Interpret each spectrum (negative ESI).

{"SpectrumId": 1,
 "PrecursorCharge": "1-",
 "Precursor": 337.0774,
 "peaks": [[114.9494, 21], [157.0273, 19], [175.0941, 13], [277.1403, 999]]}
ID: The ion is C12H17O11-. A better scan would help confirm this. Some main peaks are unassigned, so the spectrum may be mixed. Retention time: 14.0 min. Collision energy 35.

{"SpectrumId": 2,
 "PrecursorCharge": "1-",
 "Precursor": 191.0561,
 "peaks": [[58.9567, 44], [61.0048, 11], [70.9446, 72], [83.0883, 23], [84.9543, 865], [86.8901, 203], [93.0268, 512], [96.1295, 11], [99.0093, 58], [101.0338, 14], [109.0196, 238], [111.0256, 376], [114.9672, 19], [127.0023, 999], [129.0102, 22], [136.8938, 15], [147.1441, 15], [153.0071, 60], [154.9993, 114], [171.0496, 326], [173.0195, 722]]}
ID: Best ion formula, uncertain: C7H11O6-. A better scan would help confirm this. Some main peaks are unassigned, so the spectrum may be mixed. The spectrum may be mixed. Retention time: 13.9 min. Collision energy 35.

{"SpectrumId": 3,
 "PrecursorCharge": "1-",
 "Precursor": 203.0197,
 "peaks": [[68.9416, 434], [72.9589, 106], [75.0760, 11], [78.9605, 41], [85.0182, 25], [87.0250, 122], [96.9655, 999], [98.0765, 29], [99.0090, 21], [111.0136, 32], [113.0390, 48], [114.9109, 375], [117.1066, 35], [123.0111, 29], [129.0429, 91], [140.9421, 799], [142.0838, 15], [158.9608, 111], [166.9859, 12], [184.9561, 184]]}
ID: Likely inorganic or metal-containing ion. Confidence 0.65. Retention time: 14.6 min. Collision energy 35.

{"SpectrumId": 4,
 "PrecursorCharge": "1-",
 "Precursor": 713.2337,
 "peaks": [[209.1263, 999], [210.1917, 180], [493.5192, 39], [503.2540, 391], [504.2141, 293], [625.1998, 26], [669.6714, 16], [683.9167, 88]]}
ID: Ranked ion formulas (unconfirmed): C38H37N2O12-, score 0.14. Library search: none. Retention time: 13.9 min. Collision energy 35.

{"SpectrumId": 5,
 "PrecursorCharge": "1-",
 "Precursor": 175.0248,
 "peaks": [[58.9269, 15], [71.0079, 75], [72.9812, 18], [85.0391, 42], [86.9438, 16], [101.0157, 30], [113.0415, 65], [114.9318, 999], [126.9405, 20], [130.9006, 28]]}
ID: Best ion formula, uncertain: C6H7O6-. A better scan would help confirm this. Some main peaks are unassigned, so the spectrum may be mixed. Retention time: 14.1 min. Collision energy 35.

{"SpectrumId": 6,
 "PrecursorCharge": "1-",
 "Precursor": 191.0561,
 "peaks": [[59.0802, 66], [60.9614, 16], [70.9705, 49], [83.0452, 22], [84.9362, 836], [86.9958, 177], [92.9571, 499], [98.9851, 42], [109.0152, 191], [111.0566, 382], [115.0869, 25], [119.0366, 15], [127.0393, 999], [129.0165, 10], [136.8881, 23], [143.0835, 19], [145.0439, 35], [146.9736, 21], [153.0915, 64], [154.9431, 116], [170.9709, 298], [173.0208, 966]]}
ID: Likely formula C7H12O6 ([M-H]-, ion C7H11O6-). Some main peaks are unassigned, so the spectrum may be mixed. The spectrum may be mixed. Retention time: 14.4 min. Collision energy 35.

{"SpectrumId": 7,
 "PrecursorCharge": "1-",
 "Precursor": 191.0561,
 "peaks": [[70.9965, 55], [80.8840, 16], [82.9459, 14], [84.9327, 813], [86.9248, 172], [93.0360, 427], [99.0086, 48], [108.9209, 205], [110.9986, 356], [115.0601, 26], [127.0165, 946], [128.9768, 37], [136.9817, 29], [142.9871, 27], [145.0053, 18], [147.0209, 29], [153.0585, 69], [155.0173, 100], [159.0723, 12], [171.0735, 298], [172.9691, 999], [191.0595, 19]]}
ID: The ion is C7H11O6-. A better scan would help confirm this. Some main peaks are unassigned, so the spectrum may be mixed. The spectrum may be mixed. Retention time: 14.4 min. Collision energy 35.

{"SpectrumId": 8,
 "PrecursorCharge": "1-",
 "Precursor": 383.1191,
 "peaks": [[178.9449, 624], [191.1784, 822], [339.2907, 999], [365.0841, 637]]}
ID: Best ion formula, uncertain: C14H23O12-. This ion alone may not settle the call. Some main peaks are unassigned, so the spectrum may be mixed. Retention time: 13.9 min. Collision energy 35.

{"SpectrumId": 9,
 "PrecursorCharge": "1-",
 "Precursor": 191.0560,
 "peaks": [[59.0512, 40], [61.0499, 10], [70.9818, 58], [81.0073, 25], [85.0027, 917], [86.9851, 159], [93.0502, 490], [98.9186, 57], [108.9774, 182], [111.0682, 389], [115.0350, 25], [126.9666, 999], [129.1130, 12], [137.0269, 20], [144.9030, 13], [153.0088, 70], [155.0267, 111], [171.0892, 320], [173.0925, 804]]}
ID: Best ion formula, uncertain: C7H11O6-. Some main peaks are unassigned, so the spectrum may be mixed. The spectrum may be mixed. Retention time: 13.8 min. Collision energy 35.

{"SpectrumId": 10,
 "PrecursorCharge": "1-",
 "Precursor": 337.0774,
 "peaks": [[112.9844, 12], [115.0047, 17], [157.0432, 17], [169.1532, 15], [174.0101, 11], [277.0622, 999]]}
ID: The ion is C12H17O11-. A better scan would help confirm this. Some main peaks are unassigned, so the spectrum may be mixed. Retention time: 14.0 min. Collision energy 35.

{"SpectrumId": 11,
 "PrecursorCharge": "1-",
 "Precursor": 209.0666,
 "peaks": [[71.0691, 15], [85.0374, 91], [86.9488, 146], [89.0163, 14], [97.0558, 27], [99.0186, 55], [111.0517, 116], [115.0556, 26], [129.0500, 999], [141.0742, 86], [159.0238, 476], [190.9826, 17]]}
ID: The ion is C7H13O7-. A better scan would help confirm this. Some main peaks are unassigned, so the spectrum may be mixed. Retention time: 13.9 min. Collision energy 35.

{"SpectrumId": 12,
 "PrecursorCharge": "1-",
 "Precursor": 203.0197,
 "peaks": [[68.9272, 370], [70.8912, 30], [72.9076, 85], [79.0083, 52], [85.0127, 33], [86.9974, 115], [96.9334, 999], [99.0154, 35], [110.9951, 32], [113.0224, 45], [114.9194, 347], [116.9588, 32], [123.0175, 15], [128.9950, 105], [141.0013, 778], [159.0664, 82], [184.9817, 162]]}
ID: Likely inorganic or metal-containing ion. A better scan would help confirm this. Confidence 0.78. Retention time: 14.2 min. Collision energy 35.

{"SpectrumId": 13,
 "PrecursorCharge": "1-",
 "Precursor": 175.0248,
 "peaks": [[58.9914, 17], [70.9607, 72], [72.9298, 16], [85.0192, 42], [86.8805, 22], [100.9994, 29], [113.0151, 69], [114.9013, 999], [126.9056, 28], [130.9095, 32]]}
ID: Best ion formula, uncertain: C6H7O6-. A better scan would help confirm this. Some main peaks are unassigned, so the spectrum may be mixed. Retention time: 14.0 min. Collision energy 35.

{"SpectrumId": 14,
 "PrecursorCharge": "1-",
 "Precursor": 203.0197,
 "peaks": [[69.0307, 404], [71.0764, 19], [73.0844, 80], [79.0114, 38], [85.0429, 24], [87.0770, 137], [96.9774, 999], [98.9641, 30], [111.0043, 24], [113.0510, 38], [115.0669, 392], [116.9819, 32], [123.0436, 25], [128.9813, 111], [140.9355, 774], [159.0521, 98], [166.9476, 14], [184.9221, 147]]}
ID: The ion is C7H7O7-. A better scan would help confirm this. Some main peaks are unassigned, so the spectrum may be mixed. Retention time: 14.5 min. Collision energy 35.

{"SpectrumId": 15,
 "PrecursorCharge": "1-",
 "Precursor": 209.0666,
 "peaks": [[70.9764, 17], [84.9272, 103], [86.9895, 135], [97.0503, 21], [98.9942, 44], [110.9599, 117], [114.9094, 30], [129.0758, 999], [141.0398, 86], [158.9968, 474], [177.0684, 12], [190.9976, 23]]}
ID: The ion is C7H13O7-. A better scan would help confirm this. Retention time: 13.9 min. Collision energy 35.

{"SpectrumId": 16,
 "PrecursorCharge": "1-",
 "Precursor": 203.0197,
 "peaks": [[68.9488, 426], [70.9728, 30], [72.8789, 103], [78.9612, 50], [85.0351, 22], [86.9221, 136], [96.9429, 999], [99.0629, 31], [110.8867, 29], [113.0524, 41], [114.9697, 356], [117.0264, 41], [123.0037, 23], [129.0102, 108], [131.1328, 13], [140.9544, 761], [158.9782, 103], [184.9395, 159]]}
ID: Likely inorganic or metal-containing ion. Confidence 0.65. The spectrum may be mixed. Retention time: 14.3 min. Collision energy 35.

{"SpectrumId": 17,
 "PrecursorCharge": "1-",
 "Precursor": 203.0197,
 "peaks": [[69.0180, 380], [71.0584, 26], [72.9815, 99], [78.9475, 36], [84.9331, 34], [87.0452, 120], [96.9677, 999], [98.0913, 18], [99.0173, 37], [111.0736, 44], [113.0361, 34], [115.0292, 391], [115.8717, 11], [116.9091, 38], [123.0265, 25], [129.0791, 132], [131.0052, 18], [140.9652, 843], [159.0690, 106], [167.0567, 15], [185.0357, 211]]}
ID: The ion is C7H7O7-. A better scan would help confirm this. Some main peaks are unassigned, so the spectrum may be mixed. Retention time: 14.6 min. Collision energy 35.

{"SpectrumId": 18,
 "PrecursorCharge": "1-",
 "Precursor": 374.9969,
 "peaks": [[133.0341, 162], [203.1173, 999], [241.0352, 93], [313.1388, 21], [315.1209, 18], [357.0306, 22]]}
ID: Likely inorganic or metal-containing ion. A better scan would help confirm this. Confidence 0.78. Retention time: 14.5 min. Collision energy 35.

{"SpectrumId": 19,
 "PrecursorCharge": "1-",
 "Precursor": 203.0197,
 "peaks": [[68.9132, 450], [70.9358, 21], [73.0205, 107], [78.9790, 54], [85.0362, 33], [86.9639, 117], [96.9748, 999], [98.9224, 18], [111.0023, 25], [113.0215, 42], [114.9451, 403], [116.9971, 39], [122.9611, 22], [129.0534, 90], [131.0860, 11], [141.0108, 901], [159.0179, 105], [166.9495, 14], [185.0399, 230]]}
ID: The ion is C7H7O7-. A better scan would help confirm this. Some main peaks are unassigned, so the spectrum may be mixed. The spectrum may be mixed. Retention time: 14.3 min. Collision energy 35.

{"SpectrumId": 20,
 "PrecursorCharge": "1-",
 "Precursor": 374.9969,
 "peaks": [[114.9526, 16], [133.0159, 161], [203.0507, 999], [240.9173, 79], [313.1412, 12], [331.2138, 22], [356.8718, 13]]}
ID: Likely inorganic or metal-containing ion. A better scan would help confirm this. Confidence 0.78. Retention time: 14.6 min. Collision energy 35.

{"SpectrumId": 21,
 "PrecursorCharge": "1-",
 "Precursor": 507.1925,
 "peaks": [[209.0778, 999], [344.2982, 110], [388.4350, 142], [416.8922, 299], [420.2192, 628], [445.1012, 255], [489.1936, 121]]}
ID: Ranked ion formulas (unconfirmed): C29H29F2N2O2S-, score 0.27; C32H28FN2OS-, score 0.20. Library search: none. Retention time: 14.0 min. Collision energy 35.

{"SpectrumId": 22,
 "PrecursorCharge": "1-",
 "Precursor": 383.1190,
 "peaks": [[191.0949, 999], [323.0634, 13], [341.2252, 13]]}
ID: Best ion formula, uncertain: C14H23O12-. A better scan would help confirm this. Some main peaks are unassigned, so the spectrum may be mixed. Retention time: 13.8 min. Collision energy 35.

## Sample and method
Listed for the study as a whole: Petroselinum crispum, blank sample
Mass spectrometer: LTQ-FT (Thermo Fisher Scientific)
This injection: organism: Petroselinum crispum; cultivar: Paramount; treatment: greenhouse grown, 34S labeled
Project: LC-MS analysis of parsley
